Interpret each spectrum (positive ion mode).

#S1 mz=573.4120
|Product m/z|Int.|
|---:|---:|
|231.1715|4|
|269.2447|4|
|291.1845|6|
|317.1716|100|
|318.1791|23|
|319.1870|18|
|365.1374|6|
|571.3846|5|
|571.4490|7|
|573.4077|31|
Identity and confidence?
Tentative composition C33H58NaO6+. This scan alone may not settle the call. Estimated probability 0.79. Observed at 10.2 min.
Peaks:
  m/z 231.1715 C14H24NaO+
  m/z 317.1716 C17H26NaO4+
  m/z 318.1791 C17H27NaO4+•
  m/z 319.1870 C17H28NaO4+
  m/z 573.4077 C33H58NaO6+ precursor

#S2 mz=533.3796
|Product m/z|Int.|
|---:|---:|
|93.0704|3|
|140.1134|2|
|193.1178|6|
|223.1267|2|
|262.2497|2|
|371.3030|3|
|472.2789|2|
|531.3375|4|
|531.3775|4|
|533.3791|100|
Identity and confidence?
Tentative composition C30H54NaO6+. This ion alone may not settle the call. Observed at 10.0 min.

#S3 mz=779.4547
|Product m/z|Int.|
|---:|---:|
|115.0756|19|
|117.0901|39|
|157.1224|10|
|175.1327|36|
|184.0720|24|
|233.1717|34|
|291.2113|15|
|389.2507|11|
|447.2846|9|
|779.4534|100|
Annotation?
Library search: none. No confident formula. Small ions: 157.1224 C9H17O2+, 115.0756 C6H11O2+. Observed at 9.8 min.

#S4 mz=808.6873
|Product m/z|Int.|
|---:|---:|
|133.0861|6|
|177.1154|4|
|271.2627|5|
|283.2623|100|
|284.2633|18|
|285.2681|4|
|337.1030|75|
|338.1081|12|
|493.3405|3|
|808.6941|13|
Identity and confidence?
Tentative composition C45H94NO10+. This scan alone may not settle the call. Observed at 10.3 min.

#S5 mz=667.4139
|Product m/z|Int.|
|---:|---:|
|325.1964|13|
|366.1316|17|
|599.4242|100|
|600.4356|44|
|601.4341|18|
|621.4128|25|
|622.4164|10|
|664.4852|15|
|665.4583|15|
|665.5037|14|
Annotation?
Tentative composition C38H60NaO8+. This scan alone may not settle the call. Estimated probability 0.72. Observed at 9.8 min.
Peaks:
  m/z 325.1964 C16H30NaO5+
  m/z 366.1316 C18H22O8+•
  m/z 600.4356 C37H60O6+•
  m/z 621.4128 C37H58NaO6+ loss of CH2O2

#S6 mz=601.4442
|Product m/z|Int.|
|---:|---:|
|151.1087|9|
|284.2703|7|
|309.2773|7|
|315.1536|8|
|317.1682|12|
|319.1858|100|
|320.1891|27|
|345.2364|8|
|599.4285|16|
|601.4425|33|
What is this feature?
Tentative composition C37H61O6+. This scan alone may not settle the call. Some main peaks are unassigned, so the spectrum may be mixed. Observed at 10.4 min.

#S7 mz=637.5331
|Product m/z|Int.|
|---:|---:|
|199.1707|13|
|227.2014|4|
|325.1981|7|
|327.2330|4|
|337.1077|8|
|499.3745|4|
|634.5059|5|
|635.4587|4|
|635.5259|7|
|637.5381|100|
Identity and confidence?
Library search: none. No confident formula. Observed at 10.8 min.

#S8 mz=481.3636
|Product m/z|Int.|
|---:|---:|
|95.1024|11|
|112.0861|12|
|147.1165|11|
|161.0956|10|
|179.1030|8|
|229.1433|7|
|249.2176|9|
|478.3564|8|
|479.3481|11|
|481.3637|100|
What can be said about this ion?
Tentative composition C30H50NaO3+. This ion alone may not settle the call. Observed at 10.1 min.

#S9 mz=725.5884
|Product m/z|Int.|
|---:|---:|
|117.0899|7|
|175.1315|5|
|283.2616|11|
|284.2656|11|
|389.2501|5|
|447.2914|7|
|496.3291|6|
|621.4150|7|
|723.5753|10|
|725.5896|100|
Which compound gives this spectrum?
Tentative composition C41H82NaO8+. This ion alone may not settle the call. Observed at 10.8 min.

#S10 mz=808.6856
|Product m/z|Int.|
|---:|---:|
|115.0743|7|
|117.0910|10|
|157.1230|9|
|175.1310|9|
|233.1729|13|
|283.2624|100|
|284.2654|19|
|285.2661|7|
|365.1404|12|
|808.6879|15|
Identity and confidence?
[M+NH4]+ of C45H90O10; a weak lead is CCCCCCCCCCCCCCCC(=O)OCCOCCOCCOCCOCCOCCOCCOCCOCCCCCCCCCCCCC or something close to it. This scan alone may not settle the call. Estimated probability 0.66. Observed at 9.9 min.
Peaks:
  m/z 115.0743 C6H11O2+
  m/z 117.0910 C6H13O2+
  m/z 233.1729 C12H25O4+
  m/z 283.2624 C18H35O2+
  m/z 808.6879 C45H94NO10+ precursor
Ranked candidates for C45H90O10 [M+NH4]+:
  CCCCCCCCCCCCCCCC(=O)OCCOCCOCCOCCOCCOCCOCCOCCOCCCCCCCCCCCCC (66%)
  not listed (34%)

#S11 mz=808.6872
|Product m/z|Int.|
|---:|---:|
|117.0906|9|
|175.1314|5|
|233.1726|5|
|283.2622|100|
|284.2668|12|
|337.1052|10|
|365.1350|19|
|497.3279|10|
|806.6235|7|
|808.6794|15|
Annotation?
[M+NH4]+ of C45H90O10; a weak lead is CCCCCCCCCCCCCCCC(=O)OCCOCCOCCOCCOCCOCCOCCOCCOCCCCCCCCCCCCC or something close to it. This scan alone may not settle the call. Estimated probability 0.70. Observed at 10.2 min.
Peaks:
  m/z 117.0906 C6H13O2+
  m/z 175.1314 C9H19O3+
  m/z 283.2622 C18H35O2+
  m/z 808.6794 C45H94NO10+ precursor
Ranked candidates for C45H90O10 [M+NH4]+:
  CCCCCCCCCCCCCCCC(=O)OCCOCCOCCOCCOCCOCCOCCOCCOCCCCCCCCCCCCC (70%)
  not listed (30%)

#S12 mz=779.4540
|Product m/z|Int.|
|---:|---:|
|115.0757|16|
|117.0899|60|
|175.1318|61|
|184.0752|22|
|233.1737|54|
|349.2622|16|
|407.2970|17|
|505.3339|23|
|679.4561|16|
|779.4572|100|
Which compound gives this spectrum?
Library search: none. No confident formula. Small ions: 115.0757 C6H11O2+. Observed at 9.8 min.

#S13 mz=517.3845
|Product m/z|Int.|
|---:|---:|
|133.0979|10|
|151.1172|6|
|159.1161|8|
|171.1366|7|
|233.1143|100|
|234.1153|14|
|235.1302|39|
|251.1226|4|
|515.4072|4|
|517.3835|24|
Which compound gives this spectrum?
Tentative composition C30H54NaO5+. This ion alone may not settle the call. Estimated probability 0.78. Observed at 10.3 min.
Peaks:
  m/z 159.1161 C12H15+
  m/z 171.1366 C10H19O2+
  m/z 233.1143 C12H18NaO3+
  m/z 235.1302 C12H20NaO3+
  m/z 517.3835 C30H54NaO5+ precursor

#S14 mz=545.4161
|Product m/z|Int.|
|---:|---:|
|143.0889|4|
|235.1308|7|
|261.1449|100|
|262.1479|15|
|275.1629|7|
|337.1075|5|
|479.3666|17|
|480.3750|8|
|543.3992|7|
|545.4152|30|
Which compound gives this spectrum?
Ion C32H58NaO5+, likely [M+Na]+ of C32H58O5; structure open. Estimated probability 0.81. Observed at 10.5 min.
Peaks:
  m/z 235.1308 C12H20NaO3+
  m/z 261.1449 C14H22NaO3+
  m/z 275.1629 C17H23O3+
  m/z 545.4152 C32H58NaO5+ precursor
Ranked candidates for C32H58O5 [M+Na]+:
  CCCCCCCCCCCCCCCCCC(=O)OC1CCC(C)C23OC(C)C(CC(O)C12C)C3O (in silico) (4%)
  CCCCCCCCCCCCCCCCCC(=O)OC1CCC(O)C2CC(=O)OC(C)CCCCC12 (in silico) (3%)
  CCCCCCCCCCCCCCCCCOC1OC2OC3(C)CCC4C(C)CCC(C1C)C24OO3 (in silico) (3%)
  not listed (90%)

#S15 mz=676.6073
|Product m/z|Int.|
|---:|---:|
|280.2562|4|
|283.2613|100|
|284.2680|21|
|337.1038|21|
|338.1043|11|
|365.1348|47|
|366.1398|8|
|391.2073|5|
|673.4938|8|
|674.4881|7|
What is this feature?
[M+NH4]+ of C39H78O7; a weak lead is CCCCCCCCCCCCCCCC(=O)OCCOCCOCCOCCOCCOCCCCCCCCCCCCC or something close to it. Estimated probability 0.70. Observed at 10.4 min.
Peaks:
  m/z 283.2613 C18H35O2+
Ranked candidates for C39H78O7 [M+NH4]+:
  CCCCCCCCCCCCCCCC(=O)OCCOCCOCCOCCOCCOCCCCCCCCCCCCC (70%)
  not listed (30%)

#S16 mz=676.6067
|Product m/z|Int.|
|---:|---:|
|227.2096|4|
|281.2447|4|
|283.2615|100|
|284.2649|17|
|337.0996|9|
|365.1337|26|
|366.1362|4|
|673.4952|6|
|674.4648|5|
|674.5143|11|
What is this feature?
[M+NH4]+ of C39H78O7; a weak lead is CCCCCCCCCCCCCCCC(=O)OCCOCCOCCOCCOCCOCCCCCCCCCCCCC or something close to it. Estimated probability 0.69. Observed at 10.5 min.
Peaks:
  m/z 283.2615 C18H35O2+
Ranked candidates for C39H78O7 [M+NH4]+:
  CCCCCCCCCCCCCCCC(=O)OCCOCCOCCOCCOCCOCCCCCCCCCCCCC (69%)
  not listed (31%)

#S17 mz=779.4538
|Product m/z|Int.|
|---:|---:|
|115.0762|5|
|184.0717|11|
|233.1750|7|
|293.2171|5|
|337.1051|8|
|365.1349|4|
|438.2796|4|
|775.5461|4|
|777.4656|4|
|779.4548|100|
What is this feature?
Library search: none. No confident formula. Observed at 9.9 min.

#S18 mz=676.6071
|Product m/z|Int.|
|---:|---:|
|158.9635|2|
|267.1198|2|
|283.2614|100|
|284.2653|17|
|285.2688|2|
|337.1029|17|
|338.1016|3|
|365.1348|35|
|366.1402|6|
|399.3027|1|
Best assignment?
Likely CCCCCCCCCCCCCCCC(=O)OCCOCCOCCOCCOCCOCCCCCCCCCCCCC or a close isomer (C39H78O7, [M+NH4]+). Estimated probability 0.73. Observed at 10.8 min.
Peaks:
  m/z 283.2614 C18H35O2+
Ranked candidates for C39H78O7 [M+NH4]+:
  CCCCCCCCCCCCCCCC(=O)OCCOCCOCCOCCOCCOCCCCCCCCCCCCC (73%)
  not listed (27%)

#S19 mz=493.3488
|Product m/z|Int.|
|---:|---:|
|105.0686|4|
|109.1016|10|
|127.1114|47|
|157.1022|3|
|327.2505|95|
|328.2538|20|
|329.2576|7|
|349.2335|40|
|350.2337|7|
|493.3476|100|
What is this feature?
Tentative composition C27H50NaO6+. Observed at 10.3 min.
Peaks:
  m/z 109.1016 C8H13+
  m/z 127.1114 C8H15O+
  m/z 349.2335 C19H34NaO4+
  m/z 493.3476 C27H50NaO6+ precursor

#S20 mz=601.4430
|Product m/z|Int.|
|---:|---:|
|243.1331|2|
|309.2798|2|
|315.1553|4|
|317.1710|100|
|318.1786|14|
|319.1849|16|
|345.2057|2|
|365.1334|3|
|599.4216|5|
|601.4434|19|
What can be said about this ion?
Tentative composition C37H61O6+. This scan alone may not settle the call. Some main peaks are unassigned, so the spectrum may be mixed. Observed at 10.8 min.

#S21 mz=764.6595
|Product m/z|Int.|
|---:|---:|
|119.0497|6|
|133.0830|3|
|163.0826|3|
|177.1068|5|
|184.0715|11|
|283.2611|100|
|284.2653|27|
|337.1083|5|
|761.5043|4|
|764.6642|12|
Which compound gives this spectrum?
[M+NH4]+ of C43H86O9; a weak lead is CCCCCCCCCCCCCCCC(=O)OCCOCCOCCOCCOCCOCCOCCOCCCCCCCCCCCCC or something close to it. Estimated probability 0.52. Observed at 10.2 min.
Peaks:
  m/z 119.0497 C8H7O+
  m/z 184.0715 C9H12O4+•
  m/z 283.2611 C18H35O2+
  m/z 764.6642 C43H90NO9+ precursor
Ranked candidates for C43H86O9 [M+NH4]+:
  CCCCCCCCCCCCCCCC(=O)OCCOCCOCCOCCOCCOCCOCCOCCCCCCCCCCCCC (52%)
  not listed (48%)

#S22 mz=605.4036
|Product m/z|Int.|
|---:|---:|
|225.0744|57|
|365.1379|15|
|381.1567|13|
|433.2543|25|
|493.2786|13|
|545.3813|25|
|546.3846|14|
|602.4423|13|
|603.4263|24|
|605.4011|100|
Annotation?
Tentative composition C33H58NaO8+. This scan alone may not settle the call. Observed at 10.2 min.

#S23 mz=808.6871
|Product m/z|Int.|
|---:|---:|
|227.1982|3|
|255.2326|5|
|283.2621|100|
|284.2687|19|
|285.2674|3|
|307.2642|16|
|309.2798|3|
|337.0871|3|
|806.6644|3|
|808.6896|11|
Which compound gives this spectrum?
[M+NH4]+ of C45H90O10; a weak lead is CCCCCCCCCCCCCCCC(=O)OCCOCCOCCOCCOCCOCCOCCOCCOCCCCCCCCCCCCC or something close to it. This scan alone may not settle the call. Estimated probability 0.64. Observed at 10.8 min.
Peaks:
  m/z 283.2621 C18H35O2+
  m/z 808.6896 C45H94NO10+ precursor
Ranked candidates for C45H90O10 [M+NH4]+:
  CCCCCCCCCCCCCCCC(=O)OCCOCCOCCOCCOCCOCCOCCOCCOCCCCCCCCCCCCC (64%)
  not listed (36%)

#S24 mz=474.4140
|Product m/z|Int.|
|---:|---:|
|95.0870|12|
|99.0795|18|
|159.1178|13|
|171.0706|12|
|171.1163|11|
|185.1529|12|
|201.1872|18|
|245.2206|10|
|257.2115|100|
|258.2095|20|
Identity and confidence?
Ion C27H56NO5+, likely [M+NH4]+ of C27H52O5; structure open. Class: Glycerolipids. Estimated probability 0.80. Observed at 10.6 min.
Peaks:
  m/z 99.0795 C6H11O+
  m/z 171.1163 C13H15+
  m/z 185.1529 C11H21O2+
  m/z 257.2115 C15H29O3+

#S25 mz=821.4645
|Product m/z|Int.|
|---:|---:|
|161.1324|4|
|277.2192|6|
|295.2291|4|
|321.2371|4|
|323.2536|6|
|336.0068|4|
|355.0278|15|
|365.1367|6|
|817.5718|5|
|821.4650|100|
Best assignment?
Tentative composition C42H70NaO14+. This scan alone may not settle the call. Observed at 10.1 min.

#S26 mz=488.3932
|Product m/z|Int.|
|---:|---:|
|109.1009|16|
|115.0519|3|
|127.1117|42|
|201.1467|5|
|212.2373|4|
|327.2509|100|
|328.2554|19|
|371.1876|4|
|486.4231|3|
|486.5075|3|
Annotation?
Tentative composition C27H54NO6+. Observed at 10.3 min.
Peaks:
  m/z 109.1009 C8H13+
  m/z 127.1117 C8H15O+
  m/z 327.2509 C19H35O4+

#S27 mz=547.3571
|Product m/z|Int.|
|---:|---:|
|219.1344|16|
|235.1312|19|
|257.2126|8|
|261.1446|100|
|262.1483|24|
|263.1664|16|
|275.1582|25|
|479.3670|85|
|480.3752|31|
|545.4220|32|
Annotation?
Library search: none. No confident formula. Observed at 10.6 min.

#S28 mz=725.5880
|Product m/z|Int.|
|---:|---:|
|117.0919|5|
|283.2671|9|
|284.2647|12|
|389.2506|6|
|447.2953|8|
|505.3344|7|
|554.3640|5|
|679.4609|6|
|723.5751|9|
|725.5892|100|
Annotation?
Tentative composition C41H82NaO8+. This ion alone may not settle the call. Observed at 10.8 min.

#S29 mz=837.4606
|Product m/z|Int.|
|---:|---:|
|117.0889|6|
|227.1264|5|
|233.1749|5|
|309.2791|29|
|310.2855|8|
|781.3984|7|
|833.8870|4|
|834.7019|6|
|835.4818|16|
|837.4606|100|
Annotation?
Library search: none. No confident formula. Precursor loses C4H8 to 781.3984. Observed at 10.1 min.

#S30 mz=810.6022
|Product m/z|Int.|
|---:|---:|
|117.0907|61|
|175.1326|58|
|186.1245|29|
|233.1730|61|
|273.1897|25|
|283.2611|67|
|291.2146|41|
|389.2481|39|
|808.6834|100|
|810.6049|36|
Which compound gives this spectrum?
Tentative composition C46H85NO8P+. This scan alone may not settle the call. Estimated probability 0.75. Observed at 10.0 min.
Peaks:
  m/z 117.0907 C6H13O2+
  m/z 175.1326 C9H19O3+
  m/z 233.1730 C12H25O4+
  m/z 283.2611 C18H35O2+
  m/z 291.2146 C15H31O5+
  m/z 389.2481 C27H33O2+
  m/z 810.6049 C46H85NO8P+ precursor

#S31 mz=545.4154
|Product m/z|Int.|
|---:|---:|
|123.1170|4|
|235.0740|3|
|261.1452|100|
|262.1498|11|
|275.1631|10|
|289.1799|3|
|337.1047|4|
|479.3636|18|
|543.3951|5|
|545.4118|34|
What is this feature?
Ion C32H58NaO5+, likely [M+Na]+ of C32H58O5; structure open. Estimated probability 0.83. Observed at 10.5 min.
Peaks:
  m/z 261.1452 C14H22NaO3+
  m/z 275.1631 C17H23O3+
  m/z 545.4118 C32H58NaO5+ precursor
Ranked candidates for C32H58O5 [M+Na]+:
  CCCCCCCCCCCCCCCCCC(=O)OC1CCC(C)C23OC(C)C(CC(O)C12C)C3O (in silico) (4%)
  CCCCCCCCCCCCCCCCCC(=O)OC1CCC(O)C2CC(=O)OC(C)CCCCC12 (in silico) (3%)
  CCCCCCCCCCCCCCCCCOC1OC2OC3(C)CCC4C(C)CCC(C1C)C24OO3 (in silico) (3%)
  not listed (90%)

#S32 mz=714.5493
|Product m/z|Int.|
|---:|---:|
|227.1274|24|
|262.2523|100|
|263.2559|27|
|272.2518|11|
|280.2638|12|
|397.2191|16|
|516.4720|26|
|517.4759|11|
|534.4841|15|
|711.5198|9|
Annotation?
A weak lead: HexCer 34:2;O3, C40H75NO9, [M+H]+. This scan alone may not settle the call. Estimated probability 0.69. Observed at 10.1 min.
Peaks:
  m/z 227.1274 C12H19O4+
  m/z 262.2523 C18H32N+
  m/z 280.2638 C18H34NO+
  m/z 534.4841 C34H64NO3+

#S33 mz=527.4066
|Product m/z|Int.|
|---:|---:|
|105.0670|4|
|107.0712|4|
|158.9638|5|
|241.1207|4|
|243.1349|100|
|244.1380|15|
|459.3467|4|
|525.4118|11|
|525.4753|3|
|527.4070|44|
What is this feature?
Tentative composition C32H56NaO4+. Estimated probability 0.54. Observed at 10.8 min.
Peaks:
  m/z 243.1349 C14H20NaO2+
  m/z 527.4070 C32H56NaO4+ precursor

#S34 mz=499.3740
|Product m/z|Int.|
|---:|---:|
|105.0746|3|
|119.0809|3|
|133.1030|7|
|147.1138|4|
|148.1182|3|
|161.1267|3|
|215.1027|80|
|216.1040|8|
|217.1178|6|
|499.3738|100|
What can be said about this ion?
Tentative composition C30H52NaO4+. This scan alone may not settle the call. Estimated probability 0.85. Observed at 10.8 min.
Peaks:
  m/z 215.1027 C12H16NaO2+
  m/z 499.3738 C30H52NaO4+ precursor
Ranked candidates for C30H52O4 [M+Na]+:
  Panaxatriol, CC1(C)CCCC(C)(C2CCC3(C)C2C(O)CC2C4(C)CCC(O)C(C)(C)C4C(O)CC23C)O1 (18%)
  CC(C)(O)C1CCC(C)(C2CCC3(C)C2C(O)CC2C4(C)CCC(O)C(C)(C)C4CCC23C)O1 (4%)
  not listed (78%)

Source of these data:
Source: Homo sapiens
MS platform: maXis
Study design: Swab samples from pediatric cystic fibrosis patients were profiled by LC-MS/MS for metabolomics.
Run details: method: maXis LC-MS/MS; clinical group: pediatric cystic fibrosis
Project: Pediatric CF samples
